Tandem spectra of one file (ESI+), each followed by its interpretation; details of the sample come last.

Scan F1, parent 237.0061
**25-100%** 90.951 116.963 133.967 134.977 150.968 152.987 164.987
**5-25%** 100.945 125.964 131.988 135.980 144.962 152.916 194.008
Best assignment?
No confident match or formula. RT = 39 s

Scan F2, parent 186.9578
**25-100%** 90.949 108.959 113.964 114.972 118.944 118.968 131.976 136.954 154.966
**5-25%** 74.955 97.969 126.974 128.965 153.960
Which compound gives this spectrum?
Likely inorganic or metal-containing ion. RT = 34 s

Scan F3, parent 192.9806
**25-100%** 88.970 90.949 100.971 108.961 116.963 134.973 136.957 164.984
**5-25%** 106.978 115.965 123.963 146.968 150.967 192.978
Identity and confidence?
Likely inorganic or metal-containing ion. This scan alone may not settle the call. RT = 15 s

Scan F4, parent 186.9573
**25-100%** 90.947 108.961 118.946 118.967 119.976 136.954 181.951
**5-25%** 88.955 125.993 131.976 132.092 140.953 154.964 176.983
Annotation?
Likely inorganic or metal-containing ion. This scan alone may not settle the call. RT = 14 s

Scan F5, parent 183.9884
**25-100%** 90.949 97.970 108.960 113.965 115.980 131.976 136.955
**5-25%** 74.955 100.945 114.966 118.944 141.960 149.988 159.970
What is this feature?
Likely inorganic or metal-containing ion. RT = 20 s

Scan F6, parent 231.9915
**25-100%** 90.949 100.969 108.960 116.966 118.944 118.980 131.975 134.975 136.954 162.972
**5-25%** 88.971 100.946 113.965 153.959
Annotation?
Likely inorganic or metal-containing ion. RT = 19 s

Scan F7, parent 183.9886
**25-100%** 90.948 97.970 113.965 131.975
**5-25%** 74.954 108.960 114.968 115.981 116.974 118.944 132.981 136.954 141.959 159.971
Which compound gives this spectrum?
Likely inorganic or metal-containing ion. RT = 22 s

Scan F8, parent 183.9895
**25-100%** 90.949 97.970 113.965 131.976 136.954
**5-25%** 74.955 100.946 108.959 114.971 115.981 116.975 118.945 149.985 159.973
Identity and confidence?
Likely inorganic or metal-containing ion. RT = 19 s

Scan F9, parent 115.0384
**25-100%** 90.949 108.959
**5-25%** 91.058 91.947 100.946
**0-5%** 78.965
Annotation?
Likely inorganic or metal-containing ion. This scan alone may not settle the call. RT = 29 s

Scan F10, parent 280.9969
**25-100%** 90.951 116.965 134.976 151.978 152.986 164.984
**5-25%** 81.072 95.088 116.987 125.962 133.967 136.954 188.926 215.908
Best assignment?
Best ion formula, uncertain: C8H9O9S+. RT = 47 s.
Fragment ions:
- 116.965 C3HO3S+
- 134.976 C3H3O4S+
- 136.954 C2HO5S+
- 152.986 C3H5O5S+
- 164.984 C4H5O5S+

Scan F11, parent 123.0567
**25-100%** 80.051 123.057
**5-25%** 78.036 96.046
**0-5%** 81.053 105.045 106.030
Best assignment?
Best ion formula, uncertain: C6H7N2O+. This scan alone may not settle the call. RT = 42 s.
Candidates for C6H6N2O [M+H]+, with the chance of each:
- Nicotinamide, NC(=O)c1cccnc1, p=0.49
- other, p=0.51
Fragment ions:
- 80.051 C5H6N+ loss of HNCO
- 96.046 C5H6NO+ loss of HCN
- 106.030 C6H4NO+ loss of NH3
- 123.057 C6H7N2O+ (precursor)

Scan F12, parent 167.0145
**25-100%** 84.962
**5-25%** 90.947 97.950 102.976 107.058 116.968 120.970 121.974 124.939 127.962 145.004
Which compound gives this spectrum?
Likely inorganic or metal-containing ion. This scan alone may not settle the call. RT = 38 s

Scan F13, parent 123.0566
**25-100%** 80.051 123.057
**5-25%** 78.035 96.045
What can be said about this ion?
Mass differences fit HCN to 96.045, HNCO to 80.051, CH3NO to 78.035. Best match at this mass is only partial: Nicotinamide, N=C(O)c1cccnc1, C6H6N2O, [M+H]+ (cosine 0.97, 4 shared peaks). RT = 16 s

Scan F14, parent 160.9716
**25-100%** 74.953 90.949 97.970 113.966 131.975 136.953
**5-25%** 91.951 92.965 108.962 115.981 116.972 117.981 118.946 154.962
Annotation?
Likely inorganic or metal-containing ion. RT = 22 s

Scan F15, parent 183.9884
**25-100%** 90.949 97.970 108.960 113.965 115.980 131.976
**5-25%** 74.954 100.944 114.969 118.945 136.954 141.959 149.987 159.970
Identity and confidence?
Likely inorganic or metal-containing ion. RT = 24 s

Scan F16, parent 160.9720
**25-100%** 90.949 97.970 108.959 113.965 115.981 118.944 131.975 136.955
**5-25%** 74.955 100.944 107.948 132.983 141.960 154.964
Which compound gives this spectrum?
Likely inorganic or metal-containing ion. RT = 25 s

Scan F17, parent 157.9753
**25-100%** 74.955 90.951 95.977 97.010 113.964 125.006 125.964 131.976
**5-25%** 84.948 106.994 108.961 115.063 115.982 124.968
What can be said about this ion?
Likely inorganic or metal-containing ion. This scan alone may not settle the call. RT = 22 s

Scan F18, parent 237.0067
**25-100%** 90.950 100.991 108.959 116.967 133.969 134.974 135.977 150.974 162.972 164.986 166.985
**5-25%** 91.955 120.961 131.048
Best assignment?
Mass differences fit C6H10O4 to 90.950. RT = 47 s

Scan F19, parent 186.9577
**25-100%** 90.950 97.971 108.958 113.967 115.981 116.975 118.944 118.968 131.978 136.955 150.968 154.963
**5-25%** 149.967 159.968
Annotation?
Likely inorganic or metal-containing ion. RT = 17 s

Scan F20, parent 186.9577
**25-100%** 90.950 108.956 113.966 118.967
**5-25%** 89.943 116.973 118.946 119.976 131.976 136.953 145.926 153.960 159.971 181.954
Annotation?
Likely inorganic or metal-containing ion. This scan alone may not settle the call. RT = 18 s

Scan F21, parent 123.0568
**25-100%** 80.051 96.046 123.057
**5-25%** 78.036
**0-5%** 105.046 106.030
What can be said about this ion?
[M+H]+ of C6H6N2O; best candidate, uncertain: Nicotinamide, NC(=O)c1cccnc1. This scan alone may not settle the call. RT = 48 s.
Candidates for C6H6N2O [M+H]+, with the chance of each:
- Nicotinamide, NC(=O)c1cccnc1, p=0.59
- other, p=0.41
Fragment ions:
- 80.051 C5H6N+ loss of HNCO
- 96.046 C5H6NO+ loss of HCN
- 123.057 C6H7N2O+ (precursor)

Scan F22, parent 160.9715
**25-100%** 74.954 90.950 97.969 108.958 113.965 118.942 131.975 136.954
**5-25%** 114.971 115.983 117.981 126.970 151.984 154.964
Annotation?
Likely inorganic or metal-containing ion. RT = 24 s

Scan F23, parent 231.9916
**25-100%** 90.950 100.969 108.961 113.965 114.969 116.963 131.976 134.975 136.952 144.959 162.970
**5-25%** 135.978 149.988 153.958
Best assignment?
Likely inorganic or metal-containing ion. RT = 18 s

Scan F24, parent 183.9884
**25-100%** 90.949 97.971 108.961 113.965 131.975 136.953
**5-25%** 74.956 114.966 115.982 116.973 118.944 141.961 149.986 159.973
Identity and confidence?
Likely inorganic or metal-containing ion. RT = 21 s

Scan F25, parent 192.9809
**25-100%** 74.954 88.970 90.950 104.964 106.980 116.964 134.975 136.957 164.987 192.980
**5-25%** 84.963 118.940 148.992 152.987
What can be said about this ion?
Likely inorganic or metal-containing ion. This scan alone may not settle the call. RT = 17 s

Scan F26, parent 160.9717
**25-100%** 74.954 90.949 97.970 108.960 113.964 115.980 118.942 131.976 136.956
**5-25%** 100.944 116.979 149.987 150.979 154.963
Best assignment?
Likely inorganic or metal-containing ion. RT = 19 s

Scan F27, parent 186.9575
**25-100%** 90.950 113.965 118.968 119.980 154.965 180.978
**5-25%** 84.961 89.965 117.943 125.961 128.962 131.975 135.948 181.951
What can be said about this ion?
Likely inorganic or metal-containing ion. This scan alone may not settle the call. RT = 35 s

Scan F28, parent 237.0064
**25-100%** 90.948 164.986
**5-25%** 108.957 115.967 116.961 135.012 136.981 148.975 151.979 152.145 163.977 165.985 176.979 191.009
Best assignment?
Mass differences fit C6H10O4 to 90.948. RT = 24 s

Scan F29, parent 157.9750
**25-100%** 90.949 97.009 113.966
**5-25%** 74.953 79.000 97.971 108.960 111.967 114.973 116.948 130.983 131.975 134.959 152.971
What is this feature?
Likely inorganic or metal-containing ion. RT = 28 s

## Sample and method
Acquired on: maXis
Run type: blank
Study: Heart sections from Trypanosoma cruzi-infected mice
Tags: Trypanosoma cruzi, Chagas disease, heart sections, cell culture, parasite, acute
